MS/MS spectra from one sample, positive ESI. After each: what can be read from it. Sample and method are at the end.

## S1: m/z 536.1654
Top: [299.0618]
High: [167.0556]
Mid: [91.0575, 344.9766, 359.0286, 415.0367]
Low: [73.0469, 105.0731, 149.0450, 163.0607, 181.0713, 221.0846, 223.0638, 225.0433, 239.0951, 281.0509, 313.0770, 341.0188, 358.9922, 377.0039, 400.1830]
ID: Reads as siloxane background ion. Estimated probability 0.95. tR 24.1 min.

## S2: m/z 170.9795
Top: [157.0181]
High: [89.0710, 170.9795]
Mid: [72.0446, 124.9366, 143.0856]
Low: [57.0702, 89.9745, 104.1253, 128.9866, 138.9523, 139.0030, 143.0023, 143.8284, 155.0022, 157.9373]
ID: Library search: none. No formula scored well. tR 24.1 min.

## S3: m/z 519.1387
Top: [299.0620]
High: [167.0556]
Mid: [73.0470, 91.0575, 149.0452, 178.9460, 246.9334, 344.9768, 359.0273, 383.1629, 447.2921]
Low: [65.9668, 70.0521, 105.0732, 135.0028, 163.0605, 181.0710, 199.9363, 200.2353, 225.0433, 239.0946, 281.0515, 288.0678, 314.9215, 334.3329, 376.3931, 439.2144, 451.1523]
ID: Reads as siloxane background ion. Estimated probability 0.95. tR 24.1 min.

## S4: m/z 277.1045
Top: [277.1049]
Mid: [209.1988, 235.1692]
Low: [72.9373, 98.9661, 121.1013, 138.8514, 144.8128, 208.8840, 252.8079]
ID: Ion formula probably C13H18NaO5+. A better scan would help confirm this. tR 24.1 min.

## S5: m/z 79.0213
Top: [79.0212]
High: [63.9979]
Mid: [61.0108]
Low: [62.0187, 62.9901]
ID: Dimethyl sulfoxide, C[S+](C)[O-]; C2H6OS, [M+H]+. No standard was run. Estimated probability 0.90. tR 24.1 min.
Chance of each structure for C2H6OS [M+H]+: Dimethyl sulfoxide, C[S+](C)[O-] 0.90; none of these 0.10
Peak formulas, by exact mass: m/z 61.0108 C2H5S+; m/z 79.0212 C2H7OS+ precursor

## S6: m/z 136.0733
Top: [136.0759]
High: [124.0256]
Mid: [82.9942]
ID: Ion formula probably C6H11NNaO+. A better scan would help confirm this. tR 24.1 min.

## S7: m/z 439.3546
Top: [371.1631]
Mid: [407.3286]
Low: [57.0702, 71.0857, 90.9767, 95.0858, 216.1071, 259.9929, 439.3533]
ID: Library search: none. No formula scored well. Losses from the precursor: CH4O to 407.3286. Low-mass fragments fit 71.0857 C5H11+, 57.0702 C4H9+. tR 24.1 min.

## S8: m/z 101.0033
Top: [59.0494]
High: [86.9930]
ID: The ion is C2H6NaOS+. This ion alone may not settle the call. tR 24.2 min.

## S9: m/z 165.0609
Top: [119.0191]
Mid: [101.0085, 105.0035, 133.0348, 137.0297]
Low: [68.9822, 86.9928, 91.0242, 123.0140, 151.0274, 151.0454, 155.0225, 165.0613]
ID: Reads as magnesium adduct ion (MgC4H13O5+). Estimated probability 0.94. tR 24.2 min.

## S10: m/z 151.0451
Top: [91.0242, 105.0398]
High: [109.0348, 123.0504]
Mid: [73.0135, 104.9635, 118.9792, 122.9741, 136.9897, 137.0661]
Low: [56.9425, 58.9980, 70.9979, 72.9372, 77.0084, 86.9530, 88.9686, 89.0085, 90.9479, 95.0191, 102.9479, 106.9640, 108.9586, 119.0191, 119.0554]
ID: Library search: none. No formula scored well. Losses from the precursor: CO to 123.0504, C2H2O to 109.0348, CH2O2 to 105.0398, C2H4O2 to 91.0242. tR 24.2 min.

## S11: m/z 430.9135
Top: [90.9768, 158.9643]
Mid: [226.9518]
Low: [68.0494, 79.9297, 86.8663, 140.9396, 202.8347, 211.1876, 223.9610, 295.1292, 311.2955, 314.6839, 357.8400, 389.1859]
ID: Reads as salt cluster ion (C6H6O12Na7+). Estimated probability 0.84. tR 24.2 min.

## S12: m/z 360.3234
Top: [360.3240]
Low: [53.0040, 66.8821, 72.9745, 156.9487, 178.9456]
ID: The ion is C22H43NNaO+. This ion alone may not settle the call. tR 24.2 min.

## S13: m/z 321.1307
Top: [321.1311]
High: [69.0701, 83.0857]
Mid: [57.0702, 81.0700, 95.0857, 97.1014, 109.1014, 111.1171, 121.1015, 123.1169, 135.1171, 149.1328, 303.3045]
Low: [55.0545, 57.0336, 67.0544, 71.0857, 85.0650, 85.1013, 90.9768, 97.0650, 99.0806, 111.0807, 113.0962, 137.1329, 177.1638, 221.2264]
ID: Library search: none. Candidate ion formulas, none certain: C21H21OS+ (score 0.23, explains 88%); C15H22NaO6+ (score 0.09, explains 91%). Low-mass fragments fit 149.1328 C11H17+, 137.1329 C10H17+, 135.1171 C10H15+, 123.1169 C9H15+, 121.1015 C9H13+, 113.0962 C7H13O+, 111.1171 C8H15+, 111.0807 C7H11O+, 109.1014 C8H13+, 99.0806 C6H11O+, 97.1014 C7H13+, 97.0650 C6H9O+, 95.0857 C7H11+, 85.1013 C6H13+, 85.0650 C5H9O+, 83.0857 C6H11+, 81.0700 C6H9+, 71.0857 C5H11+, 69.0701 C5H9+, 67.0544 C5H7+, 57.0702 C4H9+, 57.0336 C3H5O+, 55.0545 C4H7+. tR 24.3 min.

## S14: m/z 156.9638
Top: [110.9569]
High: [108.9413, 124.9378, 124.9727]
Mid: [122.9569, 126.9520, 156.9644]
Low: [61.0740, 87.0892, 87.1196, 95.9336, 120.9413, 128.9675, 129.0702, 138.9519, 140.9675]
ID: Reads as inorganic or metal-containing ion. Estimated probability 0.80. tR 24.3 min.

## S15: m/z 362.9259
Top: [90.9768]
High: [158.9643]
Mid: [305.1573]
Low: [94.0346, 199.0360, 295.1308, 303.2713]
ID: Reads as salt cluster ion (C5H5O10Na6+). A better scan would help confirm this. Estimated probability 0.92. tR 24.3 min.

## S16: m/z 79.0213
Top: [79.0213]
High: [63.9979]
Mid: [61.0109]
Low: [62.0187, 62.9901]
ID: Dimethyl sulfoxide, C[S+](C)[O-]; C2H6OS, [M+H]+. No standard was run. Estimated probability 0.90. tR 24.3 min.
Chance of each structure for C2H6OS [M+H]+: Dimethyl sulfoxide, C[S+](C)[O-] 0.90; none of these 0.10
Peak formulas, by exact mass: m/z 61.0109 C2H5S+; m/z 79.0213 C2H7OS+ precursor

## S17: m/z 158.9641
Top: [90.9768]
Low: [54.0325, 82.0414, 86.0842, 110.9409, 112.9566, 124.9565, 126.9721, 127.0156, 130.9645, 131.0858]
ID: Reads as inorganic or metal-containing ion. Estimated probability 0.80. tR 24.3 min.

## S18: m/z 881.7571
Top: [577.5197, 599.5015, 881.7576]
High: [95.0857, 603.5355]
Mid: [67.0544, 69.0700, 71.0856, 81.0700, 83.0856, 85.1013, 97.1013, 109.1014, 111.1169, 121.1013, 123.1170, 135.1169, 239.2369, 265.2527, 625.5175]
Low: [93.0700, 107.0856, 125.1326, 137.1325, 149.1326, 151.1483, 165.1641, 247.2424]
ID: Ion C55H102NaO6+, likely [M+Na]+ of C55H102O6; structure open. Likely class: Glycerolipids. Estimated probability 0.92. tR 24.3 min.
Peak formulas, by exact mass: m/z 67.0544 C5H7+; m/z 69.0700 C5H9+; m/z 71.0856 C5H11+; m/z 81.0700 C6H9+; m/z 83.0856 C6H11+; m/z 85.1013 C6H13+; m/z 93.0700 C7H9+; m/z 95.0857 C7H11+; m/z 97.1013 C7H13+; m/z 107.0856 C8H11+; m/z 109.1014 C8H13+; m/z 111.1169 C8H15+; m/z 121.1013 C9H13+; m/z 123.1170 C9H15+; m/z 125.1326 C9H17+; m/z 135.1169 C10H15+; m/z 137.1325 C10H17+; m/z 149.1326 C11H17+; m/z 151.1483 C11H19+; m/z 239.2369 C16H31O+; m/z 247.2424 C18H31+; m/z 265.2527 C18H33O+; m/z 599.5015 C37H68NaO4+; m/z 603.5355 C39H71O4+; m/z 625.5175 C39H70NaO4+; m/z 881.7576 C55H102NaO6+ precursor

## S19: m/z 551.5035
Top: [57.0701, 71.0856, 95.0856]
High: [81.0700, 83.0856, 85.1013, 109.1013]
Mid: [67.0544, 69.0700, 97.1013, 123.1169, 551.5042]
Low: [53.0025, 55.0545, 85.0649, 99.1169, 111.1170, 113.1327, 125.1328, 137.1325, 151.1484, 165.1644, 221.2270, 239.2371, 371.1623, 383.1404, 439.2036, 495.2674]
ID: Ion formula probably C35H67O4+. tR 24.3 min.
Peak formulas, by exact mass: m/z 55.0545 C4H7+; m/z 57.0701 C4H9+; m/z 67.0544 C5H7+; m/z 69.0700 C5H9+; m/z 71.0856 C5H11+; m/z 81.0700 C6H9+; m/z 83.0856 C6H11+; m/z 85.1013 C6H13+; m/z 95.0856 C7H11+; m/z 97.1013 C7H13+; m/z 99.1169 C7H15+; m/z 109.1013 C8H13+; m/z 111.1170 C8H15+; m/z 123.1169 C9H15+; m/z 137.1325 C10H17+; m/z 239.2371 C16H31O+; m/z 551.5042 C35H67O4+ precursor

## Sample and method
Mass spectrometer: Q Exactive HF
Extract: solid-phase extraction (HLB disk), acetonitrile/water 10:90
Method: LC-HRMS Q Exactive HF, positive mode
Material: river surface water
Setting: river, Luxembourg monitoring
Study: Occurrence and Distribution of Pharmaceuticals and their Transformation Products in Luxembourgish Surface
